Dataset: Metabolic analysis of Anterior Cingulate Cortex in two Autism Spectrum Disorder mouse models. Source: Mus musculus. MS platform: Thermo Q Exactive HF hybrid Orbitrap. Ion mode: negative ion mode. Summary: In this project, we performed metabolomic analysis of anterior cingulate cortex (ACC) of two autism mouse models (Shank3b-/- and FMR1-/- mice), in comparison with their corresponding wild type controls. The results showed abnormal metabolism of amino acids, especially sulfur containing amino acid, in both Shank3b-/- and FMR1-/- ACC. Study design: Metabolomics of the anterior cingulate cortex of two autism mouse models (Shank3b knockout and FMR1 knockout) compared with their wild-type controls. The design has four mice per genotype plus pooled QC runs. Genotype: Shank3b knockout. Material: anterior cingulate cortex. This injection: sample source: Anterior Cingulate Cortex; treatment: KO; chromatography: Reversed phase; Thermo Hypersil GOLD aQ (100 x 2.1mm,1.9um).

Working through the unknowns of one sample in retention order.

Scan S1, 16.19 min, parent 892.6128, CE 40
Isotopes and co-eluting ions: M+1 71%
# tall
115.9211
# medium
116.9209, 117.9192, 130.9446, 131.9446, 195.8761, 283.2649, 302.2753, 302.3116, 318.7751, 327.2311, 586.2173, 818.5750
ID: Best ion formula, uncertain: C50H87NO10P-. Some main peaks are unassigned, so the spectrum may be mixed.

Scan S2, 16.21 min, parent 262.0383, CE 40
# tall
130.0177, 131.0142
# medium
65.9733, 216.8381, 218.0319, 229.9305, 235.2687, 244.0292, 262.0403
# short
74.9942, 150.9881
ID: Likely metal adduct ion.

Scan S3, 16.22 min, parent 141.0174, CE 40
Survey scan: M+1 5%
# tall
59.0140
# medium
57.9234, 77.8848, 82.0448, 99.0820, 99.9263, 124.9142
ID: No formula scored well. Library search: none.

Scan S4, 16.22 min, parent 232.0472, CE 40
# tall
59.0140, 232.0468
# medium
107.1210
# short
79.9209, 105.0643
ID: Best ion formula, uncertain: C8H10NO7-.
Possible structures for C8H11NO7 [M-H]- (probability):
- 2,3-diacetyloxy-4-amino-4-oxobutanoic acid, CC(=O)OC(C(N)=O)C(OC(C)=O)C(=O)O (22%)
- something else (78%)
Peaks:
- 232.0468 precursor
- 59.0140 C2H3O2- (C6H7NO5 lost)

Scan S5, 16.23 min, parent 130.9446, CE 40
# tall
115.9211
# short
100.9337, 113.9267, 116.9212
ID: Likely inorganic or metal-containing ion.

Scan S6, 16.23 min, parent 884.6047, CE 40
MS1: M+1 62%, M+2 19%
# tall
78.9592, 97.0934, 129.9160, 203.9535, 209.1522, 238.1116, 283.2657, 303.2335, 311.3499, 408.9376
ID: Tentatively the lipid PC 38:4;O (C46H84NO9P, [M+CH3COO]-).

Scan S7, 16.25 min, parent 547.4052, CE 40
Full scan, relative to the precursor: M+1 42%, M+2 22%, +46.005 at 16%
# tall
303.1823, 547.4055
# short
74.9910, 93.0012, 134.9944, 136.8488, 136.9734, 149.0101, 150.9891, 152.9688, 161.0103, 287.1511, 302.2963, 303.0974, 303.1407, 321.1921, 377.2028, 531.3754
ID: Formula candidates: C30H59O6S- (score 0.57, explains 62%). If right, neutral C30H60O6S, [M-H]-. If C30H59O6S-: peaks explained: 531.3754 C29H55O6S-, 303.1823 C15H27O6-, 287.1511 C14H23O6-, 149.0101 C4H5O6-, 134.9944 C3H3O6-. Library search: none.

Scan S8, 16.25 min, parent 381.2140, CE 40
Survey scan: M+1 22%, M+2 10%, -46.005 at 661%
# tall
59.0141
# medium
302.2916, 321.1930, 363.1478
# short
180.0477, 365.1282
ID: Neutral losses: C2H4O2 to 321.1930. Formula candidates: C17H33O9- (score 0.46, explains 48%). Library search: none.
